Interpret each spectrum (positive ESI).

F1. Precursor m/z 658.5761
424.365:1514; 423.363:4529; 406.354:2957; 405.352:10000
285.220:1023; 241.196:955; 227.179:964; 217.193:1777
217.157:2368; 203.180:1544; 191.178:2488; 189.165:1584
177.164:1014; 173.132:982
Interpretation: Best ion formula, uncertain: C42H76NO4+. A better scan would help confirm this. Much of the strong signal is not assigned to this ion. Retention 10.8 min.

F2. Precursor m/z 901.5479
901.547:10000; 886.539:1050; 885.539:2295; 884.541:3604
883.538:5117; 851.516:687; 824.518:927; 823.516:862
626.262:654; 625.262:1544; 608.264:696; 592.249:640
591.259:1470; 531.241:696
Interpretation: Best ion formula, uncertain: C55H73N4O7+. A better scan would help confirm this. Confidence 0.69. Retention 10.6 min.
Annotated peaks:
- 531.241: C33H31N4O3+
- 591.259: C35H35N4O5+
- 608.264: C37H38NO7+
- 625.262: C35H37N4O7+
- 823.516: C53H67N4O4+ (C2H6O3 lost)
- 824.518: C50H70N3O7+ (C5H3N lost)
- 883.538: C55H71N4O6+ (H2O lost)
- 884.541: C55H72N4O6+•
- 901.547: C55H73N4O7+ (precursor)

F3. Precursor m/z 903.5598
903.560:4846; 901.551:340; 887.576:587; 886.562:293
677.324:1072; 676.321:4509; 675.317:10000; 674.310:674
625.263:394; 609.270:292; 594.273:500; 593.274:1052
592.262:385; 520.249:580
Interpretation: Best ion formula, uncertain: C55H75N4O7+. A better scan would help confirm this. Confidence 0.74. Retention 10.3 min.
Annotated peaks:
- 520.249: C34H34NO4+
- 593.274: C35H37N4O5+
- 674.310: C42H44NO7+
- 675.317: C40H43N4O6+
- 903.560: C55H75N4O7+ (precursor)

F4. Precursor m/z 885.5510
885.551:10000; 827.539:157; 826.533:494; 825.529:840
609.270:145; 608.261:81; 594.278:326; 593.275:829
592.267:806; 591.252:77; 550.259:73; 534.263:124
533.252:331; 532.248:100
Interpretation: Best ion formula, uncertain: C55H73N4O6+. A better scan would help confirm this. Confidence 0.83. Retention 10.8 min.
Structure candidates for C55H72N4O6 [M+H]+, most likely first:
- CC=C1c2cc3[nH]c4c(c5nc(cc6[nH]c(cc(n2)C1C)c(C(C)=O)c6C)C(C)C5CCC(=O)OCC=C(C)CCCC(C)CCCC(C)CCC=C(C)C)C(C(=O)OC)=C(O)c4c3C (10%)
- CC=C1c2cc3[nH]c4c(c3C)C(=O)C(C(=O)OC)=c4c3nc(cc4[nH]c(cc(n2)C1C)c(=C(C)O)c4C)C(C)C3CCC(=O)OCC=C(C)CCCC(C)CCCC(C)CCC=C(C)C (10%)
- CCC1c2cc3[nH]c4c(c3C)C(=O)C(C(=O)OC)=c4c3nc(cc4[nH]c(cc(n2)C1C)c(=C(C)O)c4C)C(C)C3CCC(=O)OCC=C(C)CCCC(C)CCC=C(C)CCC=C(C)C (7%)
- Pheophytin-b, C=Cc1c(C)c2cc3nc(c4c5[nH]c(cc6nc(cc1[nH]2)C(C=O)=C6CC)c(C)c5C(=O)C4C(=O)OC)C(CCC(=O)OCC=C(C)CCCC(C)CCCC(C)CCCC(C)C)C3C (4%)
- other (69%)
Annotated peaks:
- 532.248: C35H34NO4+
- 534.263: C35H36NO4+
- 550.259: C35H36NO5+
- 592.267: C37H38NO6+
- 593.275: C35H37N4O5+
- 609.270: C35H37N4O6+
- 825.529: C53H69N4O4+ (C2H4O2 lost)
- 885.551: C55H73N4O6+ (precursor)

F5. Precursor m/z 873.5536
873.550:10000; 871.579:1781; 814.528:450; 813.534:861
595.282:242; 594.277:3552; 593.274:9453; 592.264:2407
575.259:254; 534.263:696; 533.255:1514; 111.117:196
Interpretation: Likely siloxane background ion. A better scan would help confirm this. Confidence 0.93. Retention 10.5 min.

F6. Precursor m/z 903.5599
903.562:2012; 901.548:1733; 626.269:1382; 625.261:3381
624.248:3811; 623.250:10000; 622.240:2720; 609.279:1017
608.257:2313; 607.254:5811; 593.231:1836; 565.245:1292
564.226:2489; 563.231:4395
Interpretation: Likely formula C55H74N4O7 ([M+H]+, ion C55H75N4O7+). Confidence 0.81. Retention 10.4 min.
Structure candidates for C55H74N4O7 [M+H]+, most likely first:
- CCC1=C(C)C2=NC1=CC1=C(C)C3=C(O)C(O)(C(=O)OC)C(=C4NC(=CC5=NC(=C2)C(C(C)=O)=C5C)C(C)C4CCC(=O)OCC=C(C)CCCC(C)CCCC(C)CCCC(C)C)C3=N1 (7%)
- C=Cc1c(C)c2cc3nc(c4c5nc(cc6[nH]c(cc1[nH]2)c(C)c6CC)C(C)=C5C(=O)OC4(O)C(=O)OC)C(CCC(=O)OCC=C(C)CCCC(C)CCCC(C)CCCC(C)C)C3C (6%)
- other (87%)
Annotated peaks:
- 563.231: C33H31N4O5+
- 564.226: C34H32N2O6+•
- 565.245: C33H33N4O5+
- 607.254: C35H35N4O6+
- 622.240: C35H34N4O7+•
- 623.250: C35H35N4O7+
- 903.562: C55H75N4O7+ (precursor)

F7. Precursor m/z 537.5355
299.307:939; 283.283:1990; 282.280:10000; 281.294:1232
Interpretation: [M+H]+ of C34H68N2O2; a weak lead is N-[2-(hexadecanoylamino)ethyl]hexadecanamide, CCCCCCCCCCCCCCCC(=O)NCCNC(=O)CCCCCCCCCCCCCCC or something close to it. Confidence 0.68. Retention 10.4 min.
Structure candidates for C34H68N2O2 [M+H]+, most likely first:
- N-[2-(hexadecanoylamino)ethyl]hexadecanamide, CCCCCCCCCCCCCCCC(=O)NCCNC(=O)CCCCCCCCCCCCCCC (68%)
- other (32%)
Annotated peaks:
- 281.294: C18H37N2+
- 282.280: C18H36NO+
- 299.307: C18H39N2O+

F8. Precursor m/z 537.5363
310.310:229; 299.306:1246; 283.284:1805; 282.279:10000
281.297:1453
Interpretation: [M+H]+ of C34H68N2O2; a weak lead is N-[2-(hexadecanoylamino)ethyl]hexadecanamide, CCCCCCCCCCCCCCCC(=O)NCCNC(=O)CCCCCCCCCCCCCCC or something close to it. Class: Fatty Acyls. Confidence 0.68. Retention 10.4 min.
Structure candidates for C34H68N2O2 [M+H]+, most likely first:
- N-[2-(hexadecanoylamino)ethyl]hexadecanamide, CCCCCCCCCCCCCCCC(=O)NCCNC(=O)CCCCCCCCCCCCCCC (68%)
- other (32%)
Annotated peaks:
- 282.279: C18H36NO+
- 299.306: C18H39N2O+

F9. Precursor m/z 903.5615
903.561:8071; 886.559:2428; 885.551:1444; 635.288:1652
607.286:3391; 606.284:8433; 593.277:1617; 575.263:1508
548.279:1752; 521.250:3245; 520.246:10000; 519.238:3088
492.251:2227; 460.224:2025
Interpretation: Likely formula C55H74N4O7 ([M+H]+, ion C55H75N4O7+). A better scan would help confirm this. Confidence 0.75. Retention 10.7 min.
Annotated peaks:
- 548.279: C36H38NO4+
- 593.277: C35H37N4O5+
- 606.284: C38H40NO6+
- 635.288: C37H39N4O6+
- 885.551: C55H73N4O6+ (H2O lost)
- 886.559: C55H74N4O6+•
- 903.561: C55H75N4O7+ (precursor)

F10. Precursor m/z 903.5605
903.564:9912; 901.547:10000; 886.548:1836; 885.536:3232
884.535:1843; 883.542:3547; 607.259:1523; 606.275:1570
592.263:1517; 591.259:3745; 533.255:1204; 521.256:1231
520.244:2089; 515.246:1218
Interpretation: Best ion formula, uncertain: C55H75N4O7+. A better scan would help confirm this. Retention 10.6 min.

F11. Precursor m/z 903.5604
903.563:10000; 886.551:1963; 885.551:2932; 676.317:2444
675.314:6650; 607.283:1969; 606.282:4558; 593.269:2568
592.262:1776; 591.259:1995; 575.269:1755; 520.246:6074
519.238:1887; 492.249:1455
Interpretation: Likely formula C55H74N4O7 ([M+H]+, ion C55H75N4O7+). Confidence 0.82. Retention 10.5 min.
Annotated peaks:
- 492.249: C28H34N3O5+
- 575.269: C37H37NO5+•
- 591.259: C35H35N4O5+
- 606.282: C38H40NO6+
- 675.314: C40H43N4O6+
- 885.551: C55H73N4O6+ (H2O lost)
- 903.563: C55H75N4O7+ (precursor)

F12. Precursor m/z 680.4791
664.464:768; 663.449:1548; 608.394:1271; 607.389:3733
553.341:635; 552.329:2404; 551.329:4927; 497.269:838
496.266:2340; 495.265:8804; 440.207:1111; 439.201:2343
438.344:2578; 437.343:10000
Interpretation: Best ion formula, uncertain: C42H67NO4P+. Retention 10.3 min.

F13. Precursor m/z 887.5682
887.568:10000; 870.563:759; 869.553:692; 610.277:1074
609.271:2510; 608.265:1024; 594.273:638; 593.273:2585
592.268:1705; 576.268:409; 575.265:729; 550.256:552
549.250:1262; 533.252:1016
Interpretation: Likely formula C55H74N4O6 ([M+H]+, ion C55H75N4O6+). A better scan would help confirm this. Confidence 0.70. Retention 10.7 min.
Structure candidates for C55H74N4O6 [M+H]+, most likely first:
- Bacteriochlorophyll B, CC=C1c2cc3[nH]c4c(c3C)C(=O)C(C(=O)OC)c4c3nc(cc4[nH]c(cc(n2)C1C)c(C(C)=O)c4C)C(C)C3CCC(=O)OCC=C(C)CCCC(C)CCCC(C)CCCC(C)C (12%)
- C=Cc1c(=CO)c2cc3nc(c4c5nc(cc6[nH]c(cc1[nH]2)c(C)c6CC)=C(C)C5=C(O)C4C(=O)OC)C(CCC(=O)OCC=C(C)CCCC(C)CCCC(C)CCCC(C)C)C3C (3%)
- C=Cc1c2[nH]c(c1C)C=C1NC(=C3c4[nH]c(c(C)c4C(=O)C3C(=O)OC)C=c3[nH]c(c(C=O)c3CC)=C2)C(CCC(=O)OCC=C(C)CCCC(C)CCCC(C)CCCC(C)C)C1C (3%)
- other (82%)
Annotated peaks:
- 549.250: C33H33N4O4+
- 575.265: C35H35N4O4+
- 592.268: C37H38NO6+
- 593.273: C35H37N4O5+
- 594.273: C36H38N2O6+•
- 608.265: C35H36N4O6+•
- 609.271: C35H37N4O6+
- 610.277: C35H38N4O6+•
- 869.553: C55H73N4O5+ (H2O lost)
- 870.563: C55H74N4O5+•
- 887.568: C55H75N4O6+ (precursor)

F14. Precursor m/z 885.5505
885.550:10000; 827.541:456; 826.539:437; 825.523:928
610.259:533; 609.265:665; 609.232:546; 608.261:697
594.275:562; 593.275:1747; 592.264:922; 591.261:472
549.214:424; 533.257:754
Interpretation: Best ion formula, uncertain: C55H73N4O6+. Confidence 0.58. Retention 10.8 min.
Structure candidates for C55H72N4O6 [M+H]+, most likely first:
- CCC1c2cc3[nH]c4c(c3C)C(=O)C(C(=O)OC)=c4c3nc(cc4[nH]c(cc(n2)C1C)c(=C(C)O)c4C)C(C)C3CCC(=O)OCC=C(C)CCCC(C)CCC=C(C)CCC=C(C)C (15%)
- CC=C1c2cc3[nH]c4c(c3C)C(=O)C(C(=O)OC)=c4c3nc(cc4[nH]c(cc(n2)C1C)c(=C(C)O)c4C)C(C)C3CCC(=O)OCC=C(C)CCCC(C)CCCC(C)CCC=C(C)C (11%)
- CC=C1c2cc3[nH]c4c(c5nc(cc6[nH]c(cc(n2)C1C)c(C(C)=O)c6C)C(C)C5CCC(=O)OCC=C(C)CCCC(C)CCCC(C)CCC=C(C)C)C(C(=O)OC)=C(O)c4c3C (6%)
- CCC1c2cc3[nH]c4c(c5nc(cc6[nH]c(cc(n2)C1C)c(C(C)=O)c6C)C(C)C5CCC(=O)OCC=C(C)CCCC(C)CCC=C(C)CCC=C(C)C)C(C(=O)OC)=C(O)c4c3C (4%)
- other (64%)
Annotated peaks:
- 533.257: C33H33N4O3+
- 549.214: C32H29N4O5+
- 591.261: C35H35N4O5+
- 592.264: C35H36N4O5+•
- 593.275: C35H37N4O5+
- 594.275: C41H38O4+•
- 608.261: C35H36N4O6+•
- 825.523: C54H69N2O5+ (CH4N2O lost)
- 885.550: C55H73N4O6+ (precursor)

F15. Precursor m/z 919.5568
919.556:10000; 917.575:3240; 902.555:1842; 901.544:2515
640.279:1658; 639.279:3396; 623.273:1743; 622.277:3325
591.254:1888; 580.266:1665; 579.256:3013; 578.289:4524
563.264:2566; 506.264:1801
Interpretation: Best ion formula, uncertain: C55H75N4O8+. This ion alone may not settle the call. Confidence 0.55. Retention 10.5 min.
Annotated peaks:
- 506.264: C29H36N3O5+
- 578.289: C37H40NO5+
- 579.256: C31H37N3O8+•
- 622.277: C38H40NO7+
- 623.273: C37H39N2O7+
- 639.279: C36H39N4O7+
- 901.544: C55H73N4O7+ (H2O lost)
- 902.555: C55H74N4O7+•
- 919.556: C55H75N4O8+ (precursor)

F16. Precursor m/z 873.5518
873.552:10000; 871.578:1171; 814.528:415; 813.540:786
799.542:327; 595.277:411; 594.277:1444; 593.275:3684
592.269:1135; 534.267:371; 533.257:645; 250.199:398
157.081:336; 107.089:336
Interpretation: Likely siloxane background ion. A better scan would help confirm this. Confidence 0.93. Retention 10.7 min.

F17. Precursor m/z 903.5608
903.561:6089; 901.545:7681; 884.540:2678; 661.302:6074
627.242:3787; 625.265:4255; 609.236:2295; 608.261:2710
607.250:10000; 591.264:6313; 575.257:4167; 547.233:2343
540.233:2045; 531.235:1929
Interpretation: Best ion formula, uncertain: C55H75N4O7+. Confidence 0.58. Retention 10.9 min.
Annotated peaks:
- 531.235: C32H35O7+
- 547.233: C33H31N4O4+
- 591.264: C37H37NO6+•
- 608.261: C37H38NO7+
- 609.236: C34H33N4O7+
- 625.265: C35H37N4O7+
- 661.302: C39H41N4O6+
- 884.540: C55H72N4O6+•
- 903.561: C55H75N4O7+ (precursor)

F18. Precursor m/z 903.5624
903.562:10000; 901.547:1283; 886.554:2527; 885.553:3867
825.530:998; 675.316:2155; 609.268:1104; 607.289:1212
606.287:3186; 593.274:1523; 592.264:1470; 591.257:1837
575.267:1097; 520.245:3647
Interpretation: Likely formula C55H74N4O7 ([M+H]+, ion C55H75N4O7+). Confidence 0.82. Retention 10.5 min.
Annotated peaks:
- 575.267: C35H35N4O4+
- 591.257: C35H35N4O5+
- 593.274: C35H37N4O5+
- 606.287: C38H40NO6+
- 609.268: C35H37N4O6+
- 675.316: C40H43N4O6+
- 825.530: C53H69N4O4+ (C2H6O3 lost)
- 885.553: C55H73N4O6+ (H2O lost)
- 903.562: C55H75N4O7+ (precursor)

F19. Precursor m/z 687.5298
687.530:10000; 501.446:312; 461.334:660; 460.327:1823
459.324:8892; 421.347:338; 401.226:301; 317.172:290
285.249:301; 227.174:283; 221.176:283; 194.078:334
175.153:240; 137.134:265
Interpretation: Best ion formula, uncertain: C44H72NaO4+. This ion alone may not settle the call. Confidence 0.88. Retention 11.0 min.
Annotated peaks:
- 459.324: C30H44NaO2+
- 687.530: C44H72NaO4+ (precursor)

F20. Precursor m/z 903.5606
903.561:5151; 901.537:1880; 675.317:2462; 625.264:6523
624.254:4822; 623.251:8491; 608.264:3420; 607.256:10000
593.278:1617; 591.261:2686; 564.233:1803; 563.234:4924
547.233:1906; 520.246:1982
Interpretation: Likely formula C55H74N4O7 ([M+H]+, ion C55H75N4O7+). Class: Tetrapyrroles and derivatives. Confidence 0.79. Retention 10.5 min.
Structure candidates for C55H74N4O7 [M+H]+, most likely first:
- CCC1=C(C)C2=NC1=CC1=C(C)C3=C(O)C(O)(C(=O)OC)C(=C4NC(=CC5=NC(=C2)C(C(C)=O)=C5C)C(C)C4CCC(=O)OCC=C(C)CCCC(C)CCCC(C)CCCC(C)C)C3=N1 (7%)
- C=Cc1c(C)c2cc3nc(c4c5nc(cc6[nH]c(cc1[nH]2)c(C)c6CC)C(C)=C5C(=O)OC4(O)C(=O)OC)C(CCC(=O)OCC=C(C)CCCC(C)CCCC(C)CCCC(C)C)C3C (6%)
- other (87%)
Annotated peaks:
- 547.233: C33H31N4O4+
- 564.233: C33H32N4O5+•
- 591.261: C35H35N4O5+
- 593.278: C35H37N4O5+
- 607.256: C35H35N4O6+
- 608.264: C37H38NO7+
- 623.251: C35H35N4O7+
- 624.254: C35H36N4O7+•
- 625.264: C35H37N4O7+
- 675.317: C40H43N4O6+
- 903.561: C55H75N4O7+ (precursor)

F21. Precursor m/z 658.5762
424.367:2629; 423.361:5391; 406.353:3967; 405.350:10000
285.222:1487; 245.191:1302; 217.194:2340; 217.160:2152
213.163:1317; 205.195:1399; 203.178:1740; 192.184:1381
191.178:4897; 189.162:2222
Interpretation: The ion is C42H76NO4+. Retention 10.8 min.

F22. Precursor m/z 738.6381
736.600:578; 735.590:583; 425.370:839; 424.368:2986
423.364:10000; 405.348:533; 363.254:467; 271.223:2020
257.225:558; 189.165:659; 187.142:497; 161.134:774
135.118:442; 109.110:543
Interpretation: Best ion formula, uncertain: C48H84NO4+. This ion alone may not settle the call. Retention 10.9 min.

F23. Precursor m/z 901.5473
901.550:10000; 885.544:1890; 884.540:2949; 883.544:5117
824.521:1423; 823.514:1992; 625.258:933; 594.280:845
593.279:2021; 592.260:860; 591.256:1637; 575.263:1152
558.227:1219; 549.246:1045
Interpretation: Best ion formula, uncertain: C55H73N4O7+. A better scan would help confirm this. Confidence 0.69. Retention 10.6 min.
Annotated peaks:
- 558.227: C36H32NO5+
- 575.263: C35H35N4O4+
- 593.279: C37H39NO6+•
- 823.514: C53H67N4O4+ (C2H6O3 lost)
- 884.540: C55H72N4O6+•
- 901.550: C55H73N4O7+ (precursor)

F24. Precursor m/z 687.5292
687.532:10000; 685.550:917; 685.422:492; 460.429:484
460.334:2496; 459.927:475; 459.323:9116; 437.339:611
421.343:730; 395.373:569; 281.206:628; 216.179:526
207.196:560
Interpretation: Best ion formula, uncertain: C44H72NaO4+. This ion alone may not settle the call. Confidence 0.75. Retention 11.0 min.
Annotated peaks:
- 421.343: C28H46NaO+
- 459.323: C30H44NaO2+
- 687.532: C44H72NaO4+ (precursor)

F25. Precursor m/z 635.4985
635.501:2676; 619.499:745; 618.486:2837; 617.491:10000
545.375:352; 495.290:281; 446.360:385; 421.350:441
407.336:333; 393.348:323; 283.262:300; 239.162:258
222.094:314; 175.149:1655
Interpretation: Losses from the precursor: H2O to 617.491. Candidate ion formulas, none certain: C37H67N2O6+ (56% of fragment height); C34H71N2O6S+ (60% of fragment height). Top candidate: [M+H]+ of C37H66N2O6. Assuming C37H67N2O6+: fragments: 617.491 C37H65N2O5+, 421.350 C23H49O6+, 175.149 C13H19+. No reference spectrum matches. Retention 10.8 min.

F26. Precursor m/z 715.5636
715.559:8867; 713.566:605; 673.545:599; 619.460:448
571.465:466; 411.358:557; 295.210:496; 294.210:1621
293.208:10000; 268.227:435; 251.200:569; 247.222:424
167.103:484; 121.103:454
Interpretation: Best ion formula, uncertain: C46H76NaO4+. A better scan would help confirm this. Confidence 0.72. Retention 10.9 min.
Annotated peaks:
- 251.200: C16H27O2+
- 293.208: C16H30NaO3+
- 411.358: C27H48NaO+
- 715.559: C46H76NaO4+ (precursor)

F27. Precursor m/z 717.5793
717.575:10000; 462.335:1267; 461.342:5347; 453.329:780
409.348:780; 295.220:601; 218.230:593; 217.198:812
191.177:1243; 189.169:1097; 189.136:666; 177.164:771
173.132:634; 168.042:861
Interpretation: Best ion formula, uncertain: C46H78NaO4+. This ion alone may not settle the call. Retention 10.2 min.

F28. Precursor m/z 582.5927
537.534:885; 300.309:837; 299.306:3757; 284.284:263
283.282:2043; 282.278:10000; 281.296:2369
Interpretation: Likely N-[2-(hexadecanoylamino)ethyl]octadecanamide, CCCCCCCCCCCCCCCCCC(=O)NCCNC(=O)CCCCCCCCCCCCCCC or a close isomer (C36H72N2O2, [M+NH4]+). Confidence 0.71. Retention 10.4 min.
Structure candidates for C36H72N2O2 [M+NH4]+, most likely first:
- N-[2-(hexadecanoylamino)ethyl]octadecanamide, CCCCCCCCCCCCCCCCCC(=O)NCCNC(=O)CCCCCCCCCCCCCCC (71%)
- other (29%)
Annotated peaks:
- 281.296: C18H37N2+
- 282.278: C18H36NO+
- 299.306: C18H39N2O+
- 537.534: C34H69N2O2+ (C2H7N lost)

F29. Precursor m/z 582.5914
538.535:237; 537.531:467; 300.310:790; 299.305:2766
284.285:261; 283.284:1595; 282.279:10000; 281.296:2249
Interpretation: Likely N-[2-(hexadecanoylamino)ethyl]octadecanamide, CCCCCCCCCCCCCCCCCC(=O)NCCNC(=O)CCCCCCCCCCCCCCC or a close isomer (C36H72N2O2, [M+NH4]+). Confidence 0.71. Retention 10.4 min.
Structure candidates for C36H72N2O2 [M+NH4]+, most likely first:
- N-[2-(hexadecanoylamino)ethyl]octadecanamide, CCCCCCCCCCCCCCCCCC(=O)NCCNC(=O)CCCCCCCCCCCCCCC (71%)
- other (29%)
Annotated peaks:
- 281.296: C18H37N2+
- 282.279: C18H36NO+
- 299.305: C18H39N2O+

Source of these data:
Species: Atta texana
Acquired on: maXis
Sample: material: fungus garden; method: C18 reversed phase LC, maXis Q-TOF, ESI positive; setting: fungus garden layer C; extract: dichloromethane-methanol (2:1)
Project: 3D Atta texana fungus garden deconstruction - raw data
